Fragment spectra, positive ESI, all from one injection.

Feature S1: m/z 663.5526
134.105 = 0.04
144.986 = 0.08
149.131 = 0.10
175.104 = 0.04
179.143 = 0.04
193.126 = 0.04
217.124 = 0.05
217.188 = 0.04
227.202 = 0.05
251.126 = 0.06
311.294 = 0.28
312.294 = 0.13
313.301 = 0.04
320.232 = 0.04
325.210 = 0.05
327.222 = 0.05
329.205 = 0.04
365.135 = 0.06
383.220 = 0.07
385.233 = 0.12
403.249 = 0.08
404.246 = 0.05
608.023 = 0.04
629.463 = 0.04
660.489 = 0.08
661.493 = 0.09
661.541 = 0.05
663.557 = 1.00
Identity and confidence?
Ion formula probably C41H75O6+. tR 661 s.

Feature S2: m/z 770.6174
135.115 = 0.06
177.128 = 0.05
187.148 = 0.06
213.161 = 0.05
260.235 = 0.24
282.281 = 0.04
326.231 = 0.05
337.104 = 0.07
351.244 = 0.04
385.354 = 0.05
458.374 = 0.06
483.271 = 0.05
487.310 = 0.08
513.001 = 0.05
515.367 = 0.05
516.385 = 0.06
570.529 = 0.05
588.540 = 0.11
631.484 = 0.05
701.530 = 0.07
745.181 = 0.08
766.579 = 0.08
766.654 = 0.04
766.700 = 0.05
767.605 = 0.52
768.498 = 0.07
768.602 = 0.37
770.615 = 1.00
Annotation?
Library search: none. No formula scored well. tR 663 s.

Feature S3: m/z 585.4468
93.073 = 0.03
101.060 = 0.03
107.087 = 0.03
111.080 = 0.03
113.063 = 0.03
123.120 = 0.02
125.100 = 0.02
139.075 = 0.02
147.115 = 0.03
149.131 = 0.03
150.133 = 0.02
151.075 = 0.03
151.112 = 0.05 <C10H15O+>
175.136 = 0.02
265.171 = 0.02
275.125 = 0.03
283.263 = 0.05 <C18H35O2+>
299.151 = 0.03
299.889 = 0.02
301.178 = 1.00 <C19H25O3+>
302.179 = 0.28
303.194 = 0.03
303.258 = 0.02
305.170 = 0.07
329.216 = 0.04
337.104 = 0.03
583.428 = 0.06
585.449 = 0.29 <precursor>
Identity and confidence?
Likely formula C37H60O5 ([M+H]+, ion C37H61O5+). A better scan would help confirm this. Confidence 0.70. tR 665 s.
Possible structures for C37H60O5 [M+H]+ (probability): Hericene C, CCCCCCCCCCCCCCCCCC(=O)OCc1cc(OC)c(CC=C(C)CCC=C(C)C)c(O)c1C=O: 0.30; CCCCCCCCC=CCCCCCCCC(=O)OCc1cc(OC)c(CC=C(C)CCC=C(C)C)c(O)c1CO: 0.03; none of these: 0.67

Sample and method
Sample origin: Homo sapiens
Acquired on: maXis
Study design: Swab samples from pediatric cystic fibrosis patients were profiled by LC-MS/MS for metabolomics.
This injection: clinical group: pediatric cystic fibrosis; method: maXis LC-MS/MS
Title: Pediatric CF samples
Accession: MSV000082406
